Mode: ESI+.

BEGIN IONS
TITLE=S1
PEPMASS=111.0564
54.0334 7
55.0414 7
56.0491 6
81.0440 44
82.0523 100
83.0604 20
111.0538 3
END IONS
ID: [M+H]+ of C5H6N2O, probably Imidazole-4-acetaldehyde, O=CCc1c[nH]cn1. Likely class: Azoles.
Candidates for C5H6N2O [M+H]+, with the chance of each: Imidazole-4-acetaldehyde, O=CCc1c[nH]cn1 (82%); none of these (18%)

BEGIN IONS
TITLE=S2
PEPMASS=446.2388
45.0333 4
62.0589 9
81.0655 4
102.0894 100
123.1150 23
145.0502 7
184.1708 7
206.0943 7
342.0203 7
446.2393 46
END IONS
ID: Tentative composition C21H36NO9+.
Candidates for C21H35NO9 [M+H]+, with the chance of each: CC1(C)CC(OC(=O)CCC(=O)OCCOC(=O)CCC(=O)O)CC(C)(C)N1CCO (in silico) (21%); none of these (79%)

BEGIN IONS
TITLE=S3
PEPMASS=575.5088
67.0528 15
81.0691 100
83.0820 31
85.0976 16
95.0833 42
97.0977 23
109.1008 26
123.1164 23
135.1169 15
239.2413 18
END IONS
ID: Likely formula C37H68O5 ([M+H-H2O]+, ion C37H67O4+). Likely class: Glycerolipids.

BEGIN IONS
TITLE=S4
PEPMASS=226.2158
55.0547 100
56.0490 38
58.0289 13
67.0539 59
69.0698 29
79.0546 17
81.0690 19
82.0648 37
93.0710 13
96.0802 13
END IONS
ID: Tentative composition C14H28NO+.

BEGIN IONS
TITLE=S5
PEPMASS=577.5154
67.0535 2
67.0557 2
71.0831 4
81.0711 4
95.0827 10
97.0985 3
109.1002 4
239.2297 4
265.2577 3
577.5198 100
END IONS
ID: Tentative composition C37H69O4+.

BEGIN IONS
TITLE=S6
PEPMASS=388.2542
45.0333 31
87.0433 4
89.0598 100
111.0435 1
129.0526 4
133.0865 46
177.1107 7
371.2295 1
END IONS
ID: [M+NH4]+ of C16H34O9, probably Octaethylene glycol, OCCOCCOCCOCCOCCOCCOCCOCCO. Likely class: Organooxygen compounds.
Candidates for C16H34O9 [M+NH4]+, with the chance of each: Octaethylene glycol, OCCOCCOCCOCCOCCOCCOCCOCCO (87%); none of these (13%)

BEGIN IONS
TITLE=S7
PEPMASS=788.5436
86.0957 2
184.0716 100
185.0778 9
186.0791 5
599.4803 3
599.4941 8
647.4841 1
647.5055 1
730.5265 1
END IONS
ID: Probably PS 36:2, C42H78NO10P, as [M+H]+.

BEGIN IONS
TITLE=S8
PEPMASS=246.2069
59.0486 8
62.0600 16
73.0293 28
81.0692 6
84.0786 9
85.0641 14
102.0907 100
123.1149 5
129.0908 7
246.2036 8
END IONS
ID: [M+H]+ of C13H27NO3, probably CC1(C)CC(OCCO)CC(C)(C)N1CCO.
Candidates for C13H27NO3 [M+H]+, with the chance of each: CC1(C)CC(OCCO)CC(C)(C)N1CCO (72%); 1,3-bis(2-hydroxyethyl)-2,2,6,6-tetramethylpiperidin-4-ol, CC1(C)CC(O)C(CCO)C(C)(C)N1CCO (3%); none of these (25%)
